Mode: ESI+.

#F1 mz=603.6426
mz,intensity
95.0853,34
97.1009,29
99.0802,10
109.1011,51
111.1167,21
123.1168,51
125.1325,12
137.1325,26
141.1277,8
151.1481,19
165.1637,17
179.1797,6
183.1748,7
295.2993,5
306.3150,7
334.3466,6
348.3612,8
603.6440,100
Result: Ion formula probably C42H83O+. RT 4183 s.
Annotated peaks: m/z 95.0853 C7H11+; m/z 97.1009 C7H13+; m/z 99.0802 C6H11O+; m/z 109.1011 C8H13+; m/z 111.1167 C8H15+; m/z 123.1168 C9H15+; m/z 125.1325 C9H17+; m/z 137.1325 C10H17+; m/z 141.1277 C9H17O+; m/z 151.1481 C11H19+; m/z 165.1637 C12H21+; m/z 179.1797 C13H23+; m/z 183.1748 C12H23O+; m/z 295.2993 C20H39O+; m/z 603.6440 C42H83O+ (precursor)

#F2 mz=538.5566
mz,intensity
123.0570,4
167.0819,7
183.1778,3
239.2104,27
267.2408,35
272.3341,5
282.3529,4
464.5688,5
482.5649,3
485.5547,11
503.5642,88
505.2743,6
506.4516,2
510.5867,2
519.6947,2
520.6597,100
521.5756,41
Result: The ion is C35H72NO2+. A better scan would help confirm this. Some main peaks are unassigned, so the spectrum may be mixed. RT 3723 s.

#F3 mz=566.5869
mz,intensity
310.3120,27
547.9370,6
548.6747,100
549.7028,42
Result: Ion formula probably C37H76NO2+. RT 3565 s.

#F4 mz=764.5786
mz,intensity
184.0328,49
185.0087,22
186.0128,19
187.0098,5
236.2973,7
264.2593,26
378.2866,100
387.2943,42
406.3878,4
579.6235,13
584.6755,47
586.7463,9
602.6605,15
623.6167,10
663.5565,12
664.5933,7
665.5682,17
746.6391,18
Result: Ion formula probably C41H83NO9P+. RT 3514 s.

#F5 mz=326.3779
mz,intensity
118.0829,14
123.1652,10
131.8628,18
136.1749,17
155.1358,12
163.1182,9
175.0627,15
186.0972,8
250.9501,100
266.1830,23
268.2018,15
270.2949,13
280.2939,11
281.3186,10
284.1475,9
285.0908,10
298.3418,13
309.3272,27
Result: Ion formula probably C22H48N+. Some main peaks are unassigned, so the spectrum may be mixed. RT 3103 s.

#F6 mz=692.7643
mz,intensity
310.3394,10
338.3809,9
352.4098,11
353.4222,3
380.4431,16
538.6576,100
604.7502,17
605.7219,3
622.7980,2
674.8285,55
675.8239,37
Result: Likely inorganic or metal-containing ion. RT 4631 s.

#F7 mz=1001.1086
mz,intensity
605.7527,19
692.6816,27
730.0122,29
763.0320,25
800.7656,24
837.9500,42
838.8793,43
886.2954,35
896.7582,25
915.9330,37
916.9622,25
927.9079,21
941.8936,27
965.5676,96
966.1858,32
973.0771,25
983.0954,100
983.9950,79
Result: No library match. No confident formula. Precursor loses H2O to 983.0954, C2H4 to 973.0771. RT 4656 s.

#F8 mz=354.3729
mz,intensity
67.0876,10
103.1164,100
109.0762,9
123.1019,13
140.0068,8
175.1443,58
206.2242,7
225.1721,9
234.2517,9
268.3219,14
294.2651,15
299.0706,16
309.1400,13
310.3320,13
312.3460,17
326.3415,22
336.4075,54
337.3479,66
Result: Ion formula probably C23H48NO+. RT 2920 s.

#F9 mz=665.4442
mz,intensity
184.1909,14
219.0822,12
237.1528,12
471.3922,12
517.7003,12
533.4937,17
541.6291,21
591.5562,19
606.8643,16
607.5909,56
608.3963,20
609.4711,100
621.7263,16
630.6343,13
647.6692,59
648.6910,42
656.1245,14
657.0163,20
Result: Ion formula probably C39H58FN4O4+. A better scan would help confirm this. Some main peaks are unassigned, so the spectrum may be mixed. RT 2695 s.

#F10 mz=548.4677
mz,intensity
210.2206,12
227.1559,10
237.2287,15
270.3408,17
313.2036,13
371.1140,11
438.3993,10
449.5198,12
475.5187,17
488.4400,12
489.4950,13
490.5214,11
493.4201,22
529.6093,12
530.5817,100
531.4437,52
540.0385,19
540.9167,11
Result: Ion formula probably C34H62NO4+. Some main peaks are unassigned, so the spectrum may be mixed. RT 2652 s.

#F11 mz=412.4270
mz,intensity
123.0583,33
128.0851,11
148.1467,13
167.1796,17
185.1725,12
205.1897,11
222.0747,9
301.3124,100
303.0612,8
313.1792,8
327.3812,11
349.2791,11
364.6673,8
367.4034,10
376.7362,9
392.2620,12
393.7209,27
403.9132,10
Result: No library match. No confident formula. Low-mass fragments fit 167.1796 C12H23+. RT 2861 s.

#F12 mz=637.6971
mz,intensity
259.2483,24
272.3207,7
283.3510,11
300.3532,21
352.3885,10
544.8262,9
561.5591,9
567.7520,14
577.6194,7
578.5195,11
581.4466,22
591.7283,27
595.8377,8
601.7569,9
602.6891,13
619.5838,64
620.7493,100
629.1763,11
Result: Likely inorganic or metal-containing ion. RT 4143 s.

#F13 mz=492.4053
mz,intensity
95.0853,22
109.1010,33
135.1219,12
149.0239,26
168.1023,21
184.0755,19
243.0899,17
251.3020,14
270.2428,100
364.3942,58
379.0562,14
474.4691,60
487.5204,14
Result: Ion formula probably C30H54NO4+. RT 3048 s.
Annotated peaks: m/z 95.0853 C7H11+; m/z 109.1010 C8H13+; m/z 149.0239 C8H5O3+; m/z 168.1023 C9H14NO2+; m/z 184.0755 C12H10NO+; m/z 270.2428 C16H32NO2+; m/z 364.3942 C25H50N+ (loss of C5H4O4)

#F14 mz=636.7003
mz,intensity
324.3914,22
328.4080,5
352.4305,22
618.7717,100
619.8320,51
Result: Likely inorganic or metal-containing ion. RT 4801 s.

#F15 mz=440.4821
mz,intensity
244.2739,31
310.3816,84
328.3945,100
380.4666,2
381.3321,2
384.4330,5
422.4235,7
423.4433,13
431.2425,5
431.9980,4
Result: The ion is C29H62NO+. A better scan would help confirm this. RT 4127 s.

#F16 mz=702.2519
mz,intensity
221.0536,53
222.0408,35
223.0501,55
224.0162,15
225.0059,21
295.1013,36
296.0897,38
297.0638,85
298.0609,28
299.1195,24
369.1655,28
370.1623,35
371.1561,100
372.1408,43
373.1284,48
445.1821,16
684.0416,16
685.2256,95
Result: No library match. No confident formula. Precursor loses NH3 to 685.2256. RT 3825 s.

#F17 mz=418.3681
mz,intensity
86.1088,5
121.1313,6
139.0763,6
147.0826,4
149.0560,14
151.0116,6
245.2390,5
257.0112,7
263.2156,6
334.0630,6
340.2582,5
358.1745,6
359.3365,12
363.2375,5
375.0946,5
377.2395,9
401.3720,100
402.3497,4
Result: Ion formula probably C27H48NO2+. Some main peaks are unassigned, so the spectrum may be mixed. RT 2564 s.

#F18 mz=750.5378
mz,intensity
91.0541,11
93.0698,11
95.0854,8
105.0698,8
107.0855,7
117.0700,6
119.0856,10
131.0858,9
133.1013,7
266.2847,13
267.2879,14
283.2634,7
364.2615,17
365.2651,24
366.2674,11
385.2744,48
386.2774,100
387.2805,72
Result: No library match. No confident formula. Low-mass fragments fit 133.1013 C10H13+, 131.0858 C10H11+, 119.0856 C9H11+, 117.0700 C9H9+, 107.0855 C8H11+, 105.0698 C8H9+, 95.0854 C7H11+, 93.0698 C7H9+, 91.0541 C7H7+. RT 3295 s.

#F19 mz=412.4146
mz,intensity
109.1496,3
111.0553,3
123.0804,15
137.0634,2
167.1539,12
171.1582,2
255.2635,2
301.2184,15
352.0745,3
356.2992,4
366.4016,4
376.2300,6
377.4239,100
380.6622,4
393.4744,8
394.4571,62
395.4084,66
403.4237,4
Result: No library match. No confident formula. Low-mass fragments fit 167.1539 C10H19N2+, 123.0804 C8H11O+. RT 2790 s.

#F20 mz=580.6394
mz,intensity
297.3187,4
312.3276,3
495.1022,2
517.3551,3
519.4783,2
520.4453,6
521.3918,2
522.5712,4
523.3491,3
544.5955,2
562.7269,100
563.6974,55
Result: Likely inorganic or metal-containing ion. RT 4825 s.

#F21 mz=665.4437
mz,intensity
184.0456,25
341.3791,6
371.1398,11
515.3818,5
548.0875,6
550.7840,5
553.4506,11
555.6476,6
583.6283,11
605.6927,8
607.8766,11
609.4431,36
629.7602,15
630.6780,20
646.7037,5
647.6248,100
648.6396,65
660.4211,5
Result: Ion formula probably C39H58FN4O4+. A better scan would help confirm this. Some main peaks are unassigned, so the spectrum may be mixed. RT 3239 s.

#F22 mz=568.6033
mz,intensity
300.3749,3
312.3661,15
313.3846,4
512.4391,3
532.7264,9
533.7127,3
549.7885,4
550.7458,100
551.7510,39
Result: The ion is C37H78NO2+. A better scan would help confirm this. RT 3501 s.

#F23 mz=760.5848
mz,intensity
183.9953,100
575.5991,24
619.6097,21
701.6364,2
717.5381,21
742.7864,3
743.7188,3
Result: Tentatively the lipid PC 34:1 (C42H82NO8P, [M+H]+). RT 3016 s.

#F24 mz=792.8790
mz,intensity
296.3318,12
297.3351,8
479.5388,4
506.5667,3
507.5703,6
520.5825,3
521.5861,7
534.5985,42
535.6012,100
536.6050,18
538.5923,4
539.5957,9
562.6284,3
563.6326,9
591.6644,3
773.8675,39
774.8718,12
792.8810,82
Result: Ion formula probably C54H112NO+. What was isolated is the M+2 isotope of that ion. RT 4381 s.

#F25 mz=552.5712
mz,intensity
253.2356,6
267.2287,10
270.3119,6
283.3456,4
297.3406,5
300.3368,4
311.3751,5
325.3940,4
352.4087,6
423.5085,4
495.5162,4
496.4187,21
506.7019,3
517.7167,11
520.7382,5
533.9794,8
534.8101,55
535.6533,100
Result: Ion formula probably C36H74NO2+. Some main peaks are unassigned, so the spectrum may be mixed. RT 3774 s.

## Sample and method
Organism: Homo sapiens
Instrument: LTQ Orbitrap Velos
Material: primary lung fibroblasts
Treatment: icMERS-CoV infection
Time: 0 h
Method: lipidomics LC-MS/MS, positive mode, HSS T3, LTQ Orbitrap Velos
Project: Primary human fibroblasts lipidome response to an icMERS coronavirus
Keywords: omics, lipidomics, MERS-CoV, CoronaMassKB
